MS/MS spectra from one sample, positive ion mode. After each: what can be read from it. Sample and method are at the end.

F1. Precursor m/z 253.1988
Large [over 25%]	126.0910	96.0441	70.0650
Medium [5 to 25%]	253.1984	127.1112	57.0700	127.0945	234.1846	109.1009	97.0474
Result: Ion formula C15H26NO2+; adduct and structure open. What was isolated is the M+1 isotope of that ion. RT = 7.5 min

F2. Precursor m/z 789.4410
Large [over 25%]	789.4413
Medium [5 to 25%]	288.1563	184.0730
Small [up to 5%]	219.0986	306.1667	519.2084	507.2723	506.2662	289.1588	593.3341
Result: Not annotated. RT = 7.5 min

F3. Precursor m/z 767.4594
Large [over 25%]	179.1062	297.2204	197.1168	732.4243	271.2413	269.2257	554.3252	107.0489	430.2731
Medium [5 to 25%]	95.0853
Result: Neutral losses: H2O + NH3 to 732.4243. Small ions: 107.0489 C7H7O+, 95.0853 C7H11+. RT = 7.5 min

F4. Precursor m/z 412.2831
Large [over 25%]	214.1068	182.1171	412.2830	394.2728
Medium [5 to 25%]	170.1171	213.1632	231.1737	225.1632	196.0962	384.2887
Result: Neutral losses: H2O to 394.2728. Fragment formulas: 394.2728 C26H36NO2+, 213.1632 C16H21+, 182.1171 C10H16NO2+, 170.1171 C9H16NO2+. Ion formula C26H38NO3+; adduct and structure open. Class: Prenol lipids. RT = 7.5 min

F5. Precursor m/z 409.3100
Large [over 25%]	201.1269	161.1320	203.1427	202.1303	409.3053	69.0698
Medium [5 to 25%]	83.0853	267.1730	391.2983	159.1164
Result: Ion formula probably C28H41O2+. This scan alone may not settle the call. RT = 7.6 min

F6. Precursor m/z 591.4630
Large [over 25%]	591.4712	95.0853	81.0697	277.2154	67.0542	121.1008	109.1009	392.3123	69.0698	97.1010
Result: Small ions: 121.1008 C9H13+, 109.1009 C8H13+, 97.1010 C7H13+, 95.0853 C7H11+, 81.0697 C6H9+, 69.0698 C5H9+, 67.0542 C5H7+. Tentative formulas, best first: C35H64N2O3P+ (95% of fragment height). RT = 7.6 min

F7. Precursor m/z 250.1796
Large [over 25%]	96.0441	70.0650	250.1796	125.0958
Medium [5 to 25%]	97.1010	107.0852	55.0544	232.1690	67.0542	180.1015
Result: Tentatively 1-(2,3-dihydro-1H-pyrrol-1-yl)-2-methyldec-8-ene-1,3-dione, CC=CCCCCC(=O)C(C)C(=O)N1C=CCC1 (C15H23NO2, [M+H]+). Class: Organooxygen compounds. RT = 7.7 min.
Chance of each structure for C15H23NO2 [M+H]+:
- 1-(2,3-dihydro-1H-pyrrol-1-yl)-2-methyldec-8-ene-1,3-dione, CC=CCCCCC(=O)C(C)C(=O)N1C=CCC1 0.51
- something else 0.49

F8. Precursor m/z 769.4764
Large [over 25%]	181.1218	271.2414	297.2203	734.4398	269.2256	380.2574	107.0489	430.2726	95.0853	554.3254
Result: Ion formula probably C43H71NaO8P+. Another ion of the same compound would help confirm this. RT = 7.7 min

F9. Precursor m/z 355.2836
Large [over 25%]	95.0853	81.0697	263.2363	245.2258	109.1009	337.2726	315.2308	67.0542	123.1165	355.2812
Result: Neutral losses: H2O to 337.2726. Likely formula C21H38O4 ([M+H]+, ion C21H39O4+). RT = 7.7 min

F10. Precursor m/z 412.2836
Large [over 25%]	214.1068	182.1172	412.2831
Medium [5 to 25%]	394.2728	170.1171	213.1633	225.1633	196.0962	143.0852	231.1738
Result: Neutral losses: H2O to 394.2728. Fragments: 394.2728 C26H36NO2+, 182.1172 C10H16NO2+, 170.1171 C9H16NO2+. Ion formula C26H38NO3+; adduct and structure open. Class: Prenol lipids. RT = 7.7 min

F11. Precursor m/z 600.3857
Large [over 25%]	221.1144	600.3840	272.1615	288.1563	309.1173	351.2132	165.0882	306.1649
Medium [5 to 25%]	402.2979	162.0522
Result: Tentative formulas, best first: C33H55NNaO7+ (95% of fragment height). RT = 7.7 min

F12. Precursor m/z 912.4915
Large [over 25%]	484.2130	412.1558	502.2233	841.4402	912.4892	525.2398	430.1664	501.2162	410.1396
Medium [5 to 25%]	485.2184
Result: No confident match or formula. RT = 7.7 min

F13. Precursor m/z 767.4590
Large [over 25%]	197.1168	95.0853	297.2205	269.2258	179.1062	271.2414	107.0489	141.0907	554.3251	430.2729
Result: Small ions: 141.0907 C8H13O2+, 107.0489 C7H7O+, 95.0853 C7H11+. RT = 7.8 min

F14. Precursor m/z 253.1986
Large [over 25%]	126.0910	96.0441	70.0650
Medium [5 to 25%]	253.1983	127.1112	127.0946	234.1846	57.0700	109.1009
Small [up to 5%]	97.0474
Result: Ion formula C15H26NO2+; adduct and structure open. What was isolated is the M+1 isotope of that ion. RT = 7.8 min

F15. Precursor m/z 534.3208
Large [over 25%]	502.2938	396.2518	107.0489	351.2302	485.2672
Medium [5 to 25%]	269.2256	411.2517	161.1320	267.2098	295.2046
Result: Neutral losses: CH4O to 502.2938. Small ions: 161.1320 C12H17+, 107.0489 C7H7O+. Tentative formulas, best first: C33H44NO5+ (92% of fragment height). RT = 7.8 min

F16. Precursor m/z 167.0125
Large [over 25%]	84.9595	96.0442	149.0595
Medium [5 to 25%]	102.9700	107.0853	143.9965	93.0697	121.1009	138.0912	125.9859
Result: Ion formula probably C11H3O2+. Possibly formed in the source. Much of the strong signal is not assigned to this ion. RT = 7.9 min

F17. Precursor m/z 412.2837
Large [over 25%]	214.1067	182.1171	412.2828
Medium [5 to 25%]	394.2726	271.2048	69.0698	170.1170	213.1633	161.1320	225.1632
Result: Neutral losses: H2O to 394.2726. Fragments: 394.2726 C26H36NO2+, 271.2048 C19H27O+, 213.1633 C16H21+, 182.1171 C10H16NO2+, 170.1170 C9H16NO2+, 69.0698 C5H9+. Ion formula C26H38NO3+; adduct and structure open. RT = 7.9 min

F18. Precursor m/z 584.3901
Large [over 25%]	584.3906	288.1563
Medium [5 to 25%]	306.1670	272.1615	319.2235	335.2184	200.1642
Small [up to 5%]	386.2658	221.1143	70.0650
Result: Small ions: 70.0650 C4H8N+. Tentative formulas, best first: C33H53F3NO4+ (100% of fragment height). RT = 7.9 min

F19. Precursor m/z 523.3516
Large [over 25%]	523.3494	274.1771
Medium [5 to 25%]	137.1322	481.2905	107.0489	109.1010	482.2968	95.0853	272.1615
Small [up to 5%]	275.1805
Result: Small ions: 137.1322 C10H17+, 109.1010 C8H13+, 107.0489 C7H7O+, 95.0853 C7H11+. RT = 7.9 min

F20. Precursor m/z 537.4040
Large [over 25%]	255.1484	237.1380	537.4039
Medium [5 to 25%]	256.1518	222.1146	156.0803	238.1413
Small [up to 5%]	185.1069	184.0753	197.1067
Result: Tentative formulas, best first: C34H53N2O3+ (86% of fragment height). Top candidate: [M+H]+ of C34H52N2O3. Under C34H53N2O3+: assigned ions: 255.1484 C16H19N2O+, 237.1380 C16H17N2+, 156.0803 C11H10N+. RT = 7.9 min

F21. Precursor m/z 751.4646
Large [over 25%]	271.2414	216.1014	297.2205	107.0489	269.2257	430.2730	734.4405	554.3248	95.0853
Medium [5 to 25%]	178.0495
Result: Small ions: 107.0489 C7H7O+, 95.0853 C7H11+. Tentative formulas, best first: C47H63N2O6+ (100% of fragment height). RT = 8.0 min

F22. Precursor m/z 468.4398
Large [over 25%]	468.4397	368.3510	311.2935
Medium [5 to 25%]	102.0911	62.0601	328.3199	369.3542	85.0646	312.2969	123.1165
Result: Fragment formulas: 368.3510 C23H46NO2+, 311.2935 C20H39O2+, 102.0911 C5H12NO+, 62.0601 C2H8NO+. Likely CCCCCCCCCCCCCCCCCC(=O)OCCN1C(C)(C)CC(O)CC1(C)C or a close isomer (C29H57NO3, [M+H]+). Class: Fatty Acyls. RT = 8.0 min.
Chance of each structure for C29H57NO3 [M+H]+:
- CCCCCCCCCCCCCCCCCC(=O)OCCN1C(C)(C)CC(O)CC1(C)C 0.71
- something else 0.29

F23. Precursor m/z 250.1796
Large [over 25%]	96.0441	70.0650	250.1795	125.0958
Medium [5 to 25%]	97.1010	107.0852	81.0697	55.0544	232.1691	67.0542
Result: Fragments: 125.0958 C8H13O+, 97.1010 C7H13+, 96.0441 C5H6NO+, 70.0650 C4H8N+. Tentatively 1-(2,3-dihydro-1H-pyrrol-1-yl)-2-methyldec-8-ene-1,3-dione, CC=CCCCCC(=O)C(C)C(=O)N1C=CCC1 (C15H23NO2, [M+H]+). Class: Organooxygen compounds. RT = 8.0 min.
Chance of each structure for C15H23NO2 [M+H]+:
- 1-(2,3-dihydro-1H-pyrrol-1-yl)-2-methyldec-8-ene-1,3-dione, CC=CCCCCC(=O)C(C)C(=O)N1C=CCC1 0.51
- something else 0.49

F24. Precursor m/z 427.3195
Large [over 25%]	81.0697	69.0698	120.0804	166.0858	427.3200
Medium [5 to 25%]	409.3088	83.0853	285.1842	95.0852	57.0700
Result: Neutral losses: H2O to 409.3088. Small ions: 120.0804 C8H10N+, 95.0852 C7H11+, 83.0853 C6H11+, 81.0697 C6H9+, 69.0698 C5H9+, 57.0700 C4H9+. RT = 8.0 min

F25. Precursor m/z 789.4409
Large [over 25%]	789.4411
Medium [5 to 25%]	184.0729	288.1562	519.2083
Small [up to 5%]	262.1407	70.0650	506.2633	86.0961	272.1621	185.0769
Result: Small ions: 86.0961 C5H12N+, 70.0650 C4H8N+. RT = 8.0 min

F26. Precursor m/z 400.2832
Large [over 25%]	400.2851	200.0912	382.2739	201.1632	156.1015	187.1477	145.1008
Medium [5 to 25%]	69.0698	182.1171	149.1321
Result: Neutral losses: H2O to 382.2739. Main product ions: 382.2739 C25H36NO2+, 201.1632 C15H21+. Likely formula C25H37NO3 ([M+H]+, ion C25H38NO3+). RT = 8.0 min.
Chance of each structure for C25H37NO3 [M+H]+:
- CC=C(C)C1C(C)=CC2CCCC(C)C2C1C(=O)C1=C(O)C(C(C)C)N(C)C1=O 0.30
- CC=C(C)C1C(C)=CC2CCCC(C)C2C1C(O)=C1C(=O)NC(C(C)CC)C1=O (in silico) 0.04
- something else 0.66

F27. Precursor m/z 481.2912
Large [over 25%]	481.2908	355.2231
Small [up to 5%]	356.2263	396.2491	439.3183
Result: Likely formula C28H42O5 ([M+Na]+, ion C28H42NaO5+). Class: Prenol lipids. RT = 8.1 min.
Chance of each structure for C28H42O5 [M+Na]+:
- Chaxine B, CC(C)C(C)C=CC(C)C1CCC2C(=CC(=O)OC3(C)CCC(O)CC3=O)C(=O)CCC21C 0.30
- CC(C)C(C)C=CC(C)C1CCC2C(=CC(=O)OC3CCC(C)(O)C(=O)C3)C(=O)CCC21C 0.05
- something else 0.65

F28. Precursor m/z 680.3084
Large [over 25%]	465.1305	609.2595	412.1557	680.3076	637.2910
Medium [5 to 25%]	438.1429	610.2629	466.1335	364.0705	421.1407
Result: No annotation. RT = 8.1 min

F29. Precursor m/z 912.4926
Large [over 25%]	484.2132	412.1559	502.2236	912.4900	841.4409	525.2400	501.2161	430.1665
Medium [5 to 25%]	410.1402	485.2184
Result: Unknown. RT = 8.1 min

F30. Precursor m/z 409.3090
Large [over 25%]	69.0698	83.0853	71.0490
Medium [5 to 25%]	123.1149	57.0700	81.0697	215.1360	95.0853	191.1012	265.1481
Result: Peaks explained: 83.0853 C6H11+, 71.0490 C4H7O+, 69.0698 C5H9+, 57.0700 C4H9+. Ion formula probably C28H41O2+. Possibly formed in the source. RT = 8.2 min

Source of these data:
Source given for the study: Alternaria
Instrument: Q Exactive
Time: 3 weeks
Material: fungal culture extract
Extract: ethyl acetate
Method: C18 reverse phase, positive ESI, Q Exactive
Data set: Chemical and Genetic Fungal Diversity
Keywords: LCMS, ALTERNARIA
